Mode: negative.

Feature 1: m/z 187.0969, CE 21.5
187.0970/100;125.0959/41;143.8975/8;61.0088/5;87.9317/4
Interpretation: Likely inorganic or metal-containing ion. This scan alone may not settle the call. Retention 23.0 min.

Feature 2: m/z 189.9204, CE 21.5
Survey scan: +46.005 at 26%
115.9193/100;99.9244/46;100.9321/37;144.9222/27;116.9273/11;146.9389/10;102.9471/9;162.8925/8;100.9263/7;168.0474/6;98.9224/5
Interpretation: Likely inorganic or metal-containing ion. Retention 23.0 min.

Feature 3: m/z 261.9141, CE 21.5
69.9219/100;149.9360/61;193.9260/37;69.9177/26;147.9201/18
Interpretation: Likely inorganic or metal-containing ion. Retention 23.0 min.

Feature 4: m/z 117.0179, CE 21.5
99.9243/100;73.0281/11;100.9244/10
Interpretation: Likely inorganic or metal-containing ion. The spectrum may be mixed. Retention 23.1 min.

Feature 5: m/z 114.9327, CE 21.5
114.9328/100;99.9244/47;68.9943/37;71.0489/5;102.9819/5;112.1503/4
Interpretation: Likely inorganic or metal-containing ion. This scan alone may not settle the call. Retention 23.1 min.

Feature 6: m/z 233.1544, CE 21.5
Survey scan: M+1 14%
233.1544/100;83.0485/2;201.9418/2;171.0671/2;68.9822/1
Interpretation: Likely inorganic or metal-containing ion. This scan alone may not settle the call. Retention 23.1 min.

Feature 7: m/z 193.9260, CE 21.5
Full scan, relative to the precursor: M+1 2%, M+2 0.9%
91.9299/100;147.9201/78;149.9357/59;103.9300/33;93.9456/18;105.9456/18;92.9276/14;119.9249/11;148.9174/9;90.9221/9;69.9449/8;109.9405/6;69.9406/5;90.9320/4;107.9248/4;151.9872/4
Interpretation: Likely inorganic or metal-containing ion. Retention 23.1 min.

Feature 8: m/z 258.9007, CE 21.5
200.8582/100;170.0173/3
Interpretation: Likely inorganic or metal-containing ion. This scan alone may not settle the call. Retention 23.1 min.

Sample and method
Organism: Solanum lycopersicum
Instrument: Thermo Q Exactive Plus Orbitrap
Run details: material: roots; strain: Moneymaker; extract: isopropanol/chloroform/methanol lipid extraction; treatment: hypoxia (48 h waterlogging); method: C30 reversed phase, negative mode
Dataset: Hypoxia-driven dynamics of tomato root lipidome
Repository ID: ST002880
